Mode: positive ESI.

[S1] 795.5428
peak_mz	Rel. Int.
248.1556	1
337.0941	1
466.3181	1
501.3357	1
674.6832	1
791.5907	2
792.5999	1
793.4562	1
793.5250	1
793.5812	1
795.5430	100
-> Best ion formula, uncertain: C39H80NaO14+. Another ion of the same compound would help confirm this. Observed at 4.8 min.

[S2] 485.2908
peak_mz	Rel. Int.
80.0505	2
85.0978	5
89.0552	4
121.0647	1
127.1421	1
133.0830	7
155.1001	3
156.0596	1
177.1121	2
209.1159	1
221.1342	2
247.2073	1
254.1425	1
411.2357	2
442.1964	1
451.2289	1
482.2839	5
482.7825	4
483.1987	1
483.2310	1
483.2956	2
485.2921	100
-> Fragments with one fitting formula: 80.0505 C5H6N+. Observed at 4.7 min.

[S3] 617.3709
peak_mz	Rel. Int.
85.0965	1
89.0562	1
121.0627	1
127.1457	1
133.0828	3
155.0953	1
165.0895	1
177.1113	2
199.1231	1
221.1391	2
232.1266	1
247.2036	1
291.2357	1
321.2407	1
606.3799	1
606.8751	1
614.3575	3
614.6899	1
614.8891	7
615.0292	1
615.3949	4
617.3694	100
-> Best ion formula, uncertain: C28H57O14+. A better scan would help confirm this. Observed at 4.7 min.

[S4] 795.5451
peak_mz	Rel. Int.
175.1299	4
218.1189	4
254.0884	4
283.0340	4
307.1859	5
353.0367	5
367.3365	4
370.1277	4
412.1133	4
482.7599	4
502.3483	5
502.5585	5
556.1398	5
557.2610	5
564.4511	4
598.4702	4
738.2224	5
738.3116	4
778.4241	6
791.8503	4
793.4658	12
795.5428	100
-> Best ion formula, uncertain: C39H80NaO14+. Another ion of the same compound would help confirm this. Observed at 4.4 min.

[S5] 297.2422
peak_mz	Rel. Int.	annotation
93.0662	13
95.0813	48
119.0867	14
121.0983	16
127.0850	13
153.1276	20	C10H17O+ loss of C8H16O2
156.1516	12
167.1057	11	C10H15O2+ loss of C8H18O
169.1212	100	C10H17O2+ loss of C8H16O
169.1527	17
170.1207	11
183.1371	59	C11H19O2+ loss of C7H14O
184.1167	12
184.1463	14
188.1569	11
223.1655	16
250.2182	11
251.2340	44	C17H31O+ loss of CH2O2
252.2388	16
279.2289	76	C18H31O2+ loss of H2O
280.2295	29
280.2543	18
-> Best ion formula, uncertain: C18H33O3+. Observed at 4.7 min.

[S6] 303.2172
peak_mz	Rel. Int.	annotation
89.0188	95
117.0144	3
145.0835	100	C7H13O3+ loss of C9H18O2
146.0894	12
173.0714	5
191.0881	4
201.1469	18	C11H21O3+ loss of C5H10O2
219.1596	7	C11H23O4+ loss of C5H8O
-> C16H31O5+; most likely C16H30O5 as [M+H]+. No structure assigned. Likely class: Fatty Acyls. A better scan would help confirm this. Observed at 4.9 min.
Possible structures for C16H30O5 [M+H]+ (probability): dibutyl 2-butoxybutanedioate, CCCCOC(=O)CC(OCCCC)C(=O)OCCCC, p=45%; bis(2-methylpropyl) 2-(2-methylpropoxy)butanedioate, CC(C)COC(=O)CC(OCC(C)C)C(=O)OCC(C)C, p=13%; none of these, p=42%

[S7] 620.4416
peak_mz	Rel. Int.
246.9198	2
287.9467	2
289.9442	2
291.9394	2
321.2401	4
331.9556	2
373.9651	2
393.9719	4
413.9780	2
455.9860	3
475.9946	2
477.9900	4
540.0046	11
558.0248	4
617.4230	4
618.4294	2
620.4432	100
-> Best ion formula, uncertain: C32H62NO10+. The call may need more than this one scan. Observed at 4.9 min.

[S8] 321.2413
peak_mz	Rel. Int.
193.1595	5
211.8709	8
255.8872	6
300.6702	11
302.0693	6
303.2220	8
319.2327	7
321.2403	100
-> Composition C20H33O3+; not identified further. A better scan would help confirm this. Observed at 4.5 min.

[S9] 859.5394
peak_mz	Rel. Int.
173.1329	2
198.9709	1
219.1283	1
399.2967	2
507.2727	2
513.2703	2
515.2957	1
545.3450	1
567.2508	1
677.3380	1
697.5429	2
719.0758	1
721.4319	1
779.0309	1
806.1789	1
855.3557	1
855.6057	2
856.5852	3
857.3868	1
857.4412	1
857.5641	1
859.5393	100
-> Best ion formula, uncertain: C43H80NaO15+. A better scan would help confirm this. Observed at 4.7 min.

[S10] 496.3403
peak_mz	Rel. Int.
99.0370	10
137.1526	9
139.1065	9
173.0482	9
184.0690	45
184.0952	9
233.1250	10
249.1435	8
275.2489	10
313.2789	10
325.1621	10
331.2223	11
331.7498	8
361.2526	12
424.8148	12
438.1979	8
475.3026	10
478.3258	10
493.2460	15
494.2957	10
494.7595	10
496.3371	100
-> Best ion formula, uncertain: C24H51NO7P+. Observed at 4.4 min.

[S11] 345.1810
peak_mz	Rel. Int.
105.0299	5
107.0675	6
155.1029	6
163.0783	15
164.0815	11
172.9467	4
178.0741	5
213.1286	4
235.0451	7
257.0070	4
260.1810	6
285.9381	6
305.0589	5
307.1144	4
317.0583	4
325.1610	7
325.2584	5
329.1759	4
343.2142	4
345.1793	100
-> Best ion formula, uncertain: C19H25N2O4+. A better scan would help confirm this. Observed at 4.4 min.

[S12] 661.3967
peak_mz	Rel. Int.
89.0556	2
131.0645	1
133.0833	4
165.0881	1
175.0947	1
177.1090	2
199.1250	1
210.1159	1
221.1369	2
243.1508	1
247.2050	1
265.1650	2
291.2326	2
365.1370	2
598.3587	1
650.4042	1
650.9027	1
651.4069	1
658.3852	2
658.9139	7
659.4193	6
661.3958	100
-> Best ion formula, uncertain: C30H61O15+. Observed at 4.6 min.

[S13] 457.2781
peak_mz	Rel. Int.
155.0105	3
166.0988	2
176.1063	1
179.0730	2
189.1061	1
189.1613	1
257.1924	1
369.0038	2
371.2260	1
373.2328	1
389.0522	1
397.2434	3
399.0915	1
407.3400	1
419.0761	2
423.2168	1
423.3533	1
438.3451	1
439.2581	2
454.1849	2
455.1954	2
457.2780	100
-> Best ion formula, uncertain: C22H42NaO8+. Another ion of the same compound would help confirm this. Observed at 4.5 min.

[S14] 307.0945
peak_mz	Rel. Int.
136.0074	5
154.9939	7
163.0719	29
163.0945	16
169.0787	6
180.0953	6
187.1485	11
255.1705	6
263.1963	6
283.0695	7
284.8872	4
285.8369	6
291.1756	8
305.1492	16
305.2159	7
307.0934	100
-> Best ion formula, uncertain: C17H16NaO4+. A better scan would help confirm this. Observed at 4.4 min.

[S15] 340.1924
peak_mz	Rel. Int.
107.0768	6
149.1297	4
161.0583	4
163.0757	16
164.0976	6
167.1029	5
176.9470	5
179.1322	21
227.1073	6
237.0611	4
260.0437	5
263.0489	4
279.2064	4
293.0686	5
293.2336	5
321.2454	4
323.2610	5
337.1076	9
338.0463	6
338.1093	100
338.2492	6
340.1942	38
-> Best ion formula, uncertain: C21H26NO3+. A better scan would help confirm this. Observed at 4.4 min.

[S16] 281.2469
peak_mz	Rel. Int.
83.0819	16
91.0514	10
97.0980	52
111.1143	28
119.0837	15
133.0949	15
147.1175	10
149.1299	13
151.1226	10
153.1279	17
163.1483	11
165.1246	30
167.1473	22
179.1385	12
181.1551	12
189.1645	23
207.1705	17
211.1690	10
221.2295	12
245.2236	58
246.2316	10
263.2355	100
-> Composition C18H33O2+; not identified further. Much of the strong signal is not assigned to this ion. Observed at 4.5 min.

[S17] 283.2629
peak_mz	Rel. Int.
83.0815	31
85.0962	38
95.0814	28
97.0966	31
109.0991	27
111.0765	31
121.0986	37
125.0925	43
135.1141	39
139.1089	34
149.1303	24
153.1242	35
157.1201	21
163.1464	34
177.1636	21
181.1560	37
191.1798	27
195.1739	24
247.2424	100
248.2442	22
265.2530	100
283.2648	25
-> Probably FA 18:1, C18H34O2, as [M+H]+. Much of the strong signal is not assigned to this ion. Observed at 4.8 min.

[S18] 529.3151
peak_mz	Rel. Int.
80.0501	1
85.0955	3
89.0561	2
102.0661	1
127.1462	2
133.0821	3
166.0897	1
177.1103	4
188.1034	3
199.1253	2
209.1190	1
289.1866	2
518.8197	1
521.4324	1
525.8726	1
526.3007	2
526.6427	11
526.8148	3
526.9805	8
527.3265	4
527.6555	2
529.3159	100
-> Fragments with one fitting formula: 127.1462 C9H19+, 80.0501 C5H6N+. Observed at 4.7 min.

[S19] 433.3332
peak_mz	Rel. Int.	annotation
124.0788	7
125.1323	8	C9H17+
146.0909	5
161.1260	6
177.1041	5
180.1057	6
255.2092	29	C19H27+ loss of C8H18O4
273.2215	69	C19H29O+ loss of C8H16O3
274.2289	16
355.1921	7
357.2798	7	C24H37O2+ loss of C3H8O2
373.1960	6
375.2203	5
415.3227	44	C27H43O3+ loss of H2O
417.3238	5
430.3404	6
430.7703	5
431.2079	5
431.2777	100
431.3524	5
431.7838	54
433.3297	88	C27H45O4+ precursor
-> C27H45O4+; most likely C27H44O4 as [M+H]+. No structure assigned. Observed at 4.8 min.
Possible structures for C27H44O4 [M+H]+ (probability): Barbourgenin, CC1C2C(CC3C4CCC5CC(O)CCC5(C)C4CCC32C)OC12CCC(CO)CO2, p=6%; CC1COC(C2(O)OC3CC4C5CCC6CC(O)CCC6(C)C5CCC4(C)C3C2C)C1, p=6%; CC1COC2(OC3CC4C5CCC6CC(O)CCC6(C)C5CCC4(C)C3C2C)C(O)C1, p=5%; CC1C2C(CC3C4CCC5CC(O)CCC5(C)C4CCC32C)OC12CCC(C)(O)CO2, p=3%; none of these, p=80%

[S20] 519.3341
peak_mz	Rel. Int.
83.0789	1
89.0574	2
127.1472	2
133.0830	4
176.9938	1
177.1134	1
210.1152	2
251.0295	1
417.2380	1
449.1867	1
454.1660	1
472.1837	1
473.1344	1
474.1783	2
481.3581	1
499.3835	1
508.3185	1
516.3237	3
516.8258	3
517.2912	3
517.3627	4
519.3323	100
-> Best ion formula, uncertain: C30H47O7+. The call may need more than this one scan. Observed at 4.9 min.

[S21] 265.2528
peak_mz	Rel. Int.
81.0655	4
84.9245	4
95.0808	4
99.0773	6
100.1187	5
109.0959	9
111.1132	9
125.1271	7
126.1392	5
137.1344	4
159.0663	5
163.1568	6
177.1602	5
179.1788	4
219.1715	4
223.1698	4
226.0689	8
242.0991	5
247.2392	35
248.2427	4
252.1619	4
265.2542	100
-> Best ion formula, uncertain: C18H33O+. Observed at 4.8 min.

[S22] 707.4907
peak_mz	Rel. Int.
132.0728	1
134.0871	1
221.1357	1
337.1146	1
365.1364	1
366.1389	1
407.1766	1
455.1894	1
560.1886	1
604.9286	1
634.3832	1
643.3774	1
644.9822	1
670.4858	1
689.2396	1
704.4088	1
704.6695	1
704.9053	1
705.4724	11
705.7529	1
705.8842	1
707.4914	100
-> Best ion formula, uncertain: C35H72NaO12+. Another ion of the same compound would help confirm this. Observed at 4.8 min.

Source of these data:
Organism or sample type: Homo sapiens
MS platform: maXis
Clinical group: healthy
Material: feces
Title: DrugMetabolism
Keywords: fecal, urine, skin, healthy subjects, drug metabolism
